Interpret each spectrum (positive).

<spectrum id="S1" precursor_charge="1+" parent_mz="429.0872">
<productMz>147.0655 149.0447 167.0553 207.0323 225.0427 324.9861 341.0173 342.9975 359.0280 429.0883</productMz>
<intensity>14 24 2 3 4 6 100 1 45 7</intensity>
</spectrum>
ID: Likely siloxane background ion. Elutes at 891 s.

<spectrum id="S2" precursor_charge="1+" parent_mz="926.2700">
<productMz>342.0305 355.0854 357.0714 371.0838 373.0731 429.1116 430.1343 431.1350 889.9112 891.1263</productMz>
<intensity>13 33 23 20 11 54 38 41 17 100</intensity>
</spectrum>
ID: Likely siloxane background ion. A better scan would help confirm this. Elutes at 1041 s.

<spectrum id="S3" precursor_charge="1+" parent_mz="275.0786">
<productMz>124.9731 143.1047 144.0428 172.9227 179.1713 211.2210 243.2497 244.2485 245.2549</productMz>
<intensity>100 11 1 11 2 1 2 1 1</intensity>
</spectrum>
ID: Best ion formula, uncertain: C15H12N2NaO2+. Another ion of the same compound would help confirm this. Some main peaks are unassigned, so the spectrum may be mixed. Elutes at 174 s.

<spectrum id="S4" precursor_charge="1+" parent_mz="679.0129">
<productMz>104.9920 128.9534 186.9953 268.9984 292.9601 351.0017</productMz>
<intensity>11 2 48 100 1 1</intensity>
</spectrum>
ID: Tentative formulas, best first: C25H15N2O21+ (94% of fragment height). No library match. Elutes at 163 s.

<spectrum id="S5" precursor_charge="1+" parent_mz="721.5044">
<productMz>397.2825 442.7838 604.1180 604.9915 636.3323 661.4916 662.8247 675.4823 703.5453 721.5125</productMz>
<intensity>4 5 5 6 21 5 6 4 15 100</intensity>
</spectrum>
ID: No confident formula. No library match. Elutes at 2013 s.

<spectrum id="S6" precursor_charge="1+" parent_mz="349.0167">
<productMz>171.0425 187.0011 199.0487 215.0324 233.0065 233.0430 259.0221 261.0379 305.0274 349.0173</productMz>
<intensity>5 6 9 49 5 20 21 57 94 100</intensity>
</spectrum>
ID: Mass differences fit CO2 to 305.0274. Tentative formulas, best first: C9H10N4O9P+ (91% of fragment height). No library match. Elutes at 136 s.

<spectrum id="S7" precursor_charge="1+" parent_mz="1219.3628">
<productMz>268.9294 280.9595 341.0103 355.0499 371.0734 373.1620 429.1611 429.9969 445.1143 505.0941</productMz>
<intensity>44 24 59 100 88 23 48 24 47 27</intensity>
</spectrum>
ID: Best ion formula, uncertain: C54H68NaO30+. Elutes at 1461 s.
Peak formulas, by exact mass: 341.0103 = C11H10NaO11+

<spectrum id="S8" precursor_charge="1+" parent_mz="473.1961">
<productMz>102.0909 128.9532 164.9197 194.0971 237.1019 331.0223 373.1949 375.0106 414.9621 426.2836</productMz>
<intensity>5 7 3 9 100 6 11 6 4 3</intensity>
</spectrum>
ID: Possibly a dimer of the ion at 237.1019. Tentative formulas, best first: C17H33N2O13+ (49% of fragment height). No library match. Elutes at 180 s.

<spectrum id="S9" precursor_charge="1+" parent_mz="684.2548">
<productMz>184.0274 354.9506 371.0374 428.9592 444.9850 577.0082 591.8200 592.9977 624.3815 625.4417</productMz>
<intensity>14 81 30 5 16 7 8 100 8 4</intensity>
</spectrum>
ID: Likely siloxane background ion. A better scan would help confirm this. Elutes at 978 s.

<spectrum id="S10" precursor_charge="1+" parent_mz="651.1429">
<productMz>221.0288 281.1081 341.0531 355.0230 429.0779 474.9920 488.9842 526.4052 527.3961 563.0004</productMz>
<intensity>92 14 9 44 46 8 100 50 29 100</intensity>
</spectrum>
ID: Likely siloxane background ion. A better scan would help confirm this. Elutes at 896 s.

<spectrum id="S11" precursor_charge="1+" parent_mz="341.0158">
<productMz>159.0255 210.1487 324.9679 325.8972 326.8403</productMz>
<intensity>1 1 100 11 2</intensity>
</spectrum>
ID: Likely inorganic or metal-containing ion. Elutes at 1288 s.

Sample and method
Organism: Homo sapiens
MS platform: LTQ Velos ETD
Preparation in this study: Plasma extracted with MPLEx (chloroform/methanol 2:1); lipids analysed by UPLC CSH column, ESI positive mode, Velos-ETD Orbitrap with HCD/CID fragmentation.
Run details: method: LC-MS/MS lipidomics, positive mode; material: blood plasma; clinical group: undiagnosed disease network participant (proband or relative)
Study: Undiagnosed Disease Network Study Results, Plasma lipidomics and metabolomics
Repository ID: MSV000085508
